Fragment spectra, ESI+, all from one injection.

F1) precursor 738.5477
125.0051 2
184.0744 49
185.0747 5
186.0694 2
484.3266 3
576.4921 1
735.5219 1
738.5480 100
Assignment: A weak lead: PC O-34:5, C42H76NO7P, [M+H]+. A better scan would help confirm this. Elutes at 8.4 min.

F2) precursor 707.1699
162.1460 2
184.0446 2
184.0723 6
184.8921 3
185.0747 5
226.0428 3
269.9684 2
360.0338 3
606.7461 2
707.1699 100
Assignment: Reads as siloxane background ion. A better scan would help confirm this. Elutes at 8.5 min.

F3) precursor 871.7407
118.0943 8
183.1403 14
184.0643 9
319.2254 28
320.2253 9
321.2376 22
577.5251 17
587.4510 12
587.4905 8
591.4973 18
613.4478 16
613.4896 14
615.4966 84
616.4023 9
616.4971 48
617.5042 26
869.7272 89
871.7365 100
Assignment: No confident formula. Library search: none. Elutes at 8.8 min.

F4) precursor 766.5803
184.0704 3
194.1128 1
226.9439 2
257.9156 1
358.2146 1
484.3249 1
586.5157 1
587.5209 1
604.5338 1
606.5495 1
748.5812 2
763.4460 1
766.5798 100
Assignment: Best ion formula, uncertain: C44H81NO7P+. A better scan would help confirm this. Elutes at 8.9 min.

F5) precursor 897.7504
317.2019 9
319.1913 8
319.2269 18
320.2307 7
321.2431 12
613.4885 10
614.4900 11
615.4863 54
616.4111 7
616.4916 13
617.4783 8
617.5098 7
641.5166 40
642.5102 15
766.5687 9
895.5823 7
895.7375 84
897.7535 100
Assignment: Best ion formula, uncertain: C55H102NaO7+. A better scan would help confirm this. Elutes at 8.9 min.

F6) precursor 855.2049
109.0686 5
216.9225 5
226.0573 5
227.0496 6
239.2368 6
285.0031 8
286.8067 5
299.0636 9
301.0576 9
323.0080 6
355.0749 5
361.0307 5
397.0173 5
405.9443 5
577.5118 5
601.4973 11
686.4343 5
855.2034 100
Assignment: Best ion formula, uncertain: C42H40NaO18+. A better scan would help confirm this. Elutes at 9.2 min.

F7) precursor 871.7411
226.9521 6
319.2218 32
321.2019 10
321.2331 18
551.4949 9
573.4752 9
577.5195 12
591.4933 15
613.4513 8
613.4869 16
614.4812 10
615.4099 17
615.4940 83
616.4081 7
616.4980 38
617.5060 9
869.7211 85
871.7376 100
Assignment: Best ion formula, uncertain: C53H100NaO7+. A better scan would help confirm this. Elutes at 9.3 min.
Assigned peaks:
- 319.2218 C18H32NaO3+
- 321.2019 C17H30NaO4+
- 551.4949 C33H68NaO4+
- 573.4752 C33H65O7+
- 615.4940 C37H68NaO5+
- 617.5060 C37H70NaO5+
- 871.7376 C53H100NaO7+ precursor

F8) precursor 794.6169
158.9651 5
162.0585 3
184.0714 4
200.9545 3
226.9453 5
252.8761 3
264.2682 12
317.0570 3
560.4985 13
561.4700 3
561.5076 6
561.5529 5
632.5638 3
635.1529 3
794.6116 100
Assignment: Probably HexCer 38:1;O3, C44H85NO9, as [M+Na]+. This ion alone may not settle the call. Elutes at 9.4 min.
Assigned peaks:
- 561.4700 C32H65O7+
- 561.5076 C33H69O6+
- 561.5529 C36H74NaO2+
- 794.6116 C44H85NNaO9+ precursor

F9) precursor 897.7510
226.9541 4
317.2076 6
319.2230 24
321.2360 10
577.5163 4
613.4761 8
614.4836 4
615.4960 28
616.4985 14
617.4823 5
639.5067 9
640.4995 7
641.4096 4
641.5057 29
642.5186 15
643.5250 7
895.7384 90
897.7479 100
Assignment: Best ion formula, uncertain: C55H102NaO7+. A better scan would help confirm this. Elutes at 9.5 min.
Assigned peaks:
- 319.2230 C18H32NaO3+
- 613.4761 C37H66NaO5+
- 617.4823 C38H65O6+
- 641.5057 C39H70NaO5+
- 897.7479 C55H102NaO7+ precursor

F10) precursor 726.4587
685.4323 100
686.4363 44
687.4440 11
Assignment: Formula candidates: C35H68NO14+ (score 0.39, explains 86%). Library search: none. Elutes at 9.8 min.

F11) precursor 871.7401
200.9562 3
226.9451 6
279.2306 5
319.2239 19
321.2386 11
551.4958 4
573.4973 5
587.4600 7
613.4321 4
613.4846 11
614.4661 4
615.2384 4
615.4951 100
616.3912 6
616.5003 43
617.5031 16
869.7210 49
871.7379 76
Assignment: Best ion formula, uncertain: C53H100NaO7+. Elutes at 9.8 min.
Assigned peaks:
- 321.2386 C18H34NaO3+
- 551.4958 C33H68NaO4+
- 587.4600 C35H64NaO5+
- 613.4846 C37H66NaO5+
- 615.4951 C37H68NaO5+
- 871.7379 C53H100NaO7+ precursor

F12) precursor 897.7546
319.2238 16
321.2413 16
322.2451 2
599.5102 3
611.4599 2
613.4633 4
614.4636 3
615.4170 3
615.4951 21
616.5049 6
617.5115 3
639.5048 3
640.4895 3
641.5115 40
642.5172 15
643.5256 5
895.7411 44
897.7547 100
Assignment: Best ion formula, uncertain: C55H102NaO7+. Elutes at 10.0 min.
Assigned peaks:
- 611.4599 C37H64NaO5+
- 615.4170 C35H60NaO7+
- 641.5115 C39H70NaO5+
- 897.7547 C55H102NaO7+ precursor

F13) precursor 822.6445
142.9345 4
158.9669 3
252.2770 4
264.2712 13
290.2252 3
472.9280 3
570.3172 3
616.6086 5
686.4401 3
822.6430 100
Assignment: Best ion formula, uncertain: C46H89NNaO9+. A better scan would help confirm this. Elutes at 10.0 min.

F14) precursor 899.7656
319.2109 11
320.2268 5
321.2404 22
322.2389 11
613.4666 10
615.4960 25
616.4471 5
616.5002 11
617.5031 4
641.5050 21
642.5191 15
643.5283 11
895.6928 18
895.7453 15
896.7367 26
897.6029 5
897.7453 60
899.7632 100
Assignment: Best ion formula, uncertain: C55H102NaO7+. The selected precursor is its M+2 isotope peak. Elutes at 10.6 min.

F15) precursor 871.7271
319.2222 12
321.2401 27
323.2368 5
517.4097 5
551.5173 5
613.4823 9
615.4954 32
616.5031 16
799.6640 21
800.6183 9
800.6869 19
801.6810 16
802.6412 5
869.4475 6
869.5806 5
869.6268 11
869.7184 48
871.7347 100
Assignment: Best ion formula, uncertain: C53H100NaO7+. A better scan would help confirm this. Elutes at 11.0 min.

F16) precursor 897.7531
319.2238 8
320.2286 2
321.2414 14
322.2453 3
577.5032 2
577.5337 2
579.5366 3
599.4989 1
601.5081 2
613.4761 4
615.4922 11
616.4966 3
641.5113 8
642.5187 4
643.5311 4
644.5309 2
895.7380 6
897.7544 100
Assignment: Best ion formula, uncertain: C55H102NaO7+. Elutes at 11.3 min.
Assigned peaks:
- 577.5032 C33H69O7+
- 577.5337 C39H70NaO+
- 601.5081 C35H69O7+
- 613.4761 C37H66NaO5+
- 641.5113 C39H70NaO5+
- 897.7544 C55H102NaO7+ precursor

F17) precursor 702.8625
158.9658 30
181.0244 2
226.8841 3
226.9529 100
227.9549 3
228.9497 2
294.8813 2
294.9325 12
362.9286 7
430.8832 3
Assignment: Likely salt cluster ion: C7H14O21P2Na9+. A better scan would help confirm this. Elutes at 12.2 min.

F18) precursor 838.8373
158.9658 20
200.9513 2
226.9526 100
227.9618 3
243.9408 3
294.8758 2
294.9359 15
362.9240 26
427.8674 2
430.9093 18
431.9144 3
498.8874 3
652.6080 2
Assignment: Likely salt cluster ion: C12H8O20F6Na11+. Elutes at 12.2 min.

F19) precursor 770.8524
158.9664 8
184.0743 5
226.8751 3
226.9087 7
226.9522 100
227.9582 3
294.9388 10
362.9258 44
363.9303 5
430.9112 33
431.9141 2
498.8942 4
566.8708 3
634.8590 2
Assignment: Likely salt cluster ion: C11H7O18F6Na10+. A better scan would help confirm this. Elutes at 12.3 min.

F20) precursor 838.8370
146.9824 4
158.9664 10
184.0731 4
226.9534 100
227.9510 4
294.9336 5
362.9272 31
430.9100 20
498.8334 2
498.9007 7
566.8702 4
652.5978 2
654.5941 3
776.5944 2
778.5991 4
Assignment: Likely salt cluster ion: C12H8O20F6Na11+. Elutes at 12.3 min.

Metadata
Source given for the study: animalia
MS platform: maXis
Preparation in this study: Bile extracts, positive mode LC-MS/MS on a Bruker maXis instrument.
Method: positive mode LC-MS/MS, maXis
Material: bile
Study: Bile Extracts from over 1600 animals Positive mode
